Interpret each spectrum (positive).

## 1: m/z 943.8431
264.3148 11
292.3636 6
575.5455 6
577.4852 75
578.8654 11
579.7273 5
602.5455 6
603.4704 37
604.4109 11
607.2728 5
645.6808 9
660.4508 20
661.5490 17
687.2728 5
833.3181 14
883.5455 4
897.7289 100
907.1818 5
Tentative composition C59H111N2O6+. Another ion of the same compound would help confirm this. Some main peaks are unassigned, so the spectrum may be mixed. It comes off at 1832 s.

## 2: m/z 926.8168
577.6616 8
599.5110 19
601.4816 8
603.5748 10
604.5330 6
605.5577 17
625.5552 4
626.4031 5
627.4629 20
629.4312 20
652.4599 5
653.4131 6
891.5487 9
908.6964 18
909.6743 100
Tentative composition C59H108NO6+. Some main peaks are unassigned, so the spectrum may be mixed. It comes off at 1835 s.

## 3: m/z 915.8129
261.0482 4
575.5732 34 C39H75O2+
577.3652 8
597.4991 5
599.4897 21
600.3016 18
601.5086 63
602.5803 44
603.6285 10
604.5792 12
615.4741 60
616.5261 64 C39H70NO4+
617.5013 44
618.5841 42 C40H76NO3+
632.7728 4
658.5400 5 C41H72NO5+
659.4645 5
869.5074 14
880.6102 11
897.7491 88
898.7467 100
Tentative composition C57H107N2O6+. Another ion of the same compound would help confirm this. Confidence 0.58. It comes off at 1839 s.

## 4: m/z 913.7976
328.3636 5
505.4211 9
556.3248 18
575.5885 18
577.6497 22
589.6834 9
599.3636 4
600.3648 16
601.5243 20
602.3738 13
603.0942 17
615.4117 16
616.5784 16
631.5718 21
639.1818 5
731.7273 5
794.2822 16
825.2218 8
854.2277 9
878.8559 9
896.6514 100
Tentative composition C57H105N2O6+. Another ion of the same compound would help confirm this. Some main peaks are unassigned, so the spectrum may be mixed. It comes off at 1855 s.

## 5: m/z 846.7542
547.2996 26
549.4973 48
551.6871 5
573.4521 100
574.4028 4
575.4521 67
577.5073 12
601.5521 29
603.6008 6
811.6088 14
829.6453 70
Tentative composition C53H100NO6+. This scan alone may not settle the call. Some main peaks are unassigned, so the spectrum may be mixed. It comes off at 1859 s.

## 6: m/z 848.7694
549.5331 11
551.5584 48
568.3570 5
575.5668 100
577.4844 16 C36H65O5+
594.5382 4
789.2997 8
831.7543 11
Tentative composition C53H102NO6+. This scan alone may not settle the call. Confidence 0.75. It comes off at 1865 s.

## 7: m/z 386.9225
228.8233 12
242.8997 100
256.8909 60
Reads as inorganic or metal-containing ion. Confidence 0.65. It comes off at 1881 s.

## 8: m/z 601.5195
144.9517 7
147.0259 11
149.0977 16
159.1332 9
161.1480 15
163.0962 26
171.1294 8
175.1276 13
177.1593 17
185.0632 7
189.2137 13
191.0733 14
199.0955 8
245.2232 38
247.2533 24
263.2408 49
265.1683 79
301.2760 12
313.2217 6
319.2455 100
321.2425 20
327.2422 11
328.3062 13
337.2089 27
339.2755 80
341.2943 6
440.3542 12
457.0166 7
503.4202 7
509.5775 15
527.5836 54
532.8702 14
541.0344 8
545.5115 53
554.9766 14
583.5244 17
Tentative composition C39H69O4+. Some main peaks are unassigned, so the spectrum may be mixed. It comes off at 1897 s.

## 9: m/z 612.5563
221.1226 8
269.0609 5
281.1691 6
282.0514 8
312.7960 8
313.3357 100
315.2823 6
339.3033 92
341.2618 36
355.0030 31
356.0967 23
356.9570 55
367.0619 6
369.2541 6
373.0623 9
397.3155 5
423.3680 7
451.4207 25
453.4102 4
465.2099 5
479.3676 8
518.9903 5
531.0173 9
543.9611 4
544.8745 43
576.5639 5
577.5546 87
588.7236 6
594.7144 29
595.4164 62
Tentative composition C37H74NO5+. Some main peaks are unassigned, so the spectrum may be mixed. It comes off at 1900 s.

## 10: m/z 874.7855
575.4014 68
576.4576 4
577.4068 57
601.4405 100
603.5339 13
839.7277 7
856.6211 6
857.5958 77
Tentative composition C55H104NO6+. Some main peaks are unassigned, so the spectrum may be mixed. It comes off at 1903 s.

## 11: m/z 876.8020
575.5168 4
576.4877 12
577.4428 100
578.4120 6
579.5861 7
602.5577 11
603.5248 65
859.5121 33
Tentative composition C55H106NO6+. Some main peaks are unassigned, so the spectrum may be mixed. It comes off at 1910 s.

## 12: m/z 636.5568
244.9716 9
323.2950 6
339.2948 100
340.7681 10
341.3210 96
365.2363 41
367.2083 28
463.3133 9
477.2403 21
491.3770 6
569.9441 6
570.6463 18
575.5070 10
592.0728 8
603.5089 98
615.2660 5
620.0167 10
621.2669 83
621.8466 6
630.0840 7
Tentative composition C39H74NO5+. Some main peaks are unassigned, so the spectrum may be mixed. It comes off at 1916 s.

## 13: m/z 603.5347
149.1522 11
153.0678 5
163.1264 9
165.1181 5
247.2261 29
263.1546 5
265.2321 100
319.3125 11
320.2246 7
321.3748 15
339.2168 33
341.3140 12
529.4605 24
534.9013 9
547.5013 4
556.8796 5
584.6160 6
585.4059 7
Tentative composition C39H71O4+. Some main peaks are unassigned, so the spectrum may be mixed. It comes off at 1918 s.

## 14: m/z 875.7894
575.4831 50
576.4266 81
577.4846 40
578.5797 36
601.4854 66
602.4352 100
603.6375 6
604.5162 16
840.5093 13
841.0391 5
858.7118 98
Tentative composition C55H104NO6+. What was isolated is the M+1 isotope of that ion. It comes off at 1921 s.

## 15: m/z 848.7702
313.2405 4
549.5038 38
550.8896 4
551.4765 35
574.5038 6 C33H68NO6+
575.5443 100 C38H71O3+
577.4775 28 C36H65O5+
603.4885 8
831.5584 13
Tentative composition C53H102NO6+. It comes off at 1928 s.

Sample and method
Organism or sample type: Mus musculus
MS platform: LTQ-FT Thermo Scientific
This injection: genotype: wild type; material: hepatocyte lipid droplets; method: phospholipid positive mode LC-MS, FT-ICR; treatment: fasted, normal chow diet
Study: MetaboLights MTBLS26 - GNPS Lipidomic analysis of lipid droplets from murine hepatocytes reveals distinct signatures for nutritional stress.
Tags: murine
